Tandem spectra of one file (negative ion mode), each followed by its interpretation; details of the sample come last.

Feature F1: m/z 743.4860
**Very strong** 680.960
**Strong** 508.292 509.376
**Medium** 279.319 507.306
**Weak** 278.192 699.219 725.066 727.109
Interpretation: Best ion formula, uncertain: C40H72O10P-. A better scan would help confirm this. Much of the strong signal is not assigned to this ion. RT 5130 s. CE 35.

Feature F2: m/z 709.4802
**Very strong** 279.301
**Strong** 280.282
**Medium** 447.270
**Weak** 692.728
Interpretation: Best ion formula, uncertain: C40H70O8P-. A better scan would help confirm this. Much of the strong signal is not assigned to this ion. RT 5233 s. CE 35.

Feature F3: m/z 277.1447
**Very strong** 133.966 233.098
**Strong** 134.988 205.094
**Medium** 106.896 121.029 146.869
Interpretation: Best ion formula, uncertain: C16H21O4-. A better scan would help confirm this. Much of the strong signal is not assigned to this ion. RT 5154 s. CE 35.

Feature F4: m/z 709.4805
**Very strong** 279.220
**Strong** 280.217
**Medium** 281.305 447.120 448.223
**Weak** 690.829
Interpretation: Best ion formula, uncertain: C40H70O8P-. A better scan would help confirm this. RT 5151 s. CE 35.

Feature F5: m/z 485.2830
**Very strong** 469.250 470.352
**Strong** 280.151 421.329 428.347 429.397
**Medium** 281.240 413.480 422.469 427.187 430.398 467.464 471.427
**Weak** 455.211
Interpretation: [M-H]- of C29H43O4P, probably CC(C)(C)c1cc2c(c(C(C)(C)C)c1)OP(=O)(O)Oc1c(cc(C(C)(C)C)cc1C(C)(C)C)C2. Much of the strong signal is not assigned to this ion. RT 5126 s. CE 35.

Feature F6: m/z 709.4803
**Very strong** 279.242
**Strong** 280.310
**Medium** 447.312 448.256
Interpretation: Best ion formula, uncertain: C40H70O8P-. A better scan would help confirm this. Much of the strong signal is not assigned to this ion. RT 5262 s. CE 35.

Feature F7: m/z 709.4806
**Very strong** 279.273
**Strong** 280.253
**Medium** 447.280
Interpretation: Best ion formula, uncertain: C40H70O8P-. A better scan would help confirm this. Much of the strong signal is not assigned to this ion. RT 5125 s. CE 35.

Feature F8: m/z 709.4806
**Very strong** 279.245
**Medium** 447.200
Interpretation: Tentatively CCCCCC=CCC=CCCCCCCCC(=O)OCC(COP(=O)(O)OC)OC(=O)CCCCCCCC=CCC=CCCCCC or a related isomer (C40H71O8P, [M-H]-). A better scan would help confirm this. RT 5176 s. CE 35.

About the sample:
MS platform: LTQ-FT (Thermo Fisher Scientific)
Sample metadata: blank or medium control
Dataset: LC-MS analysis of parsley
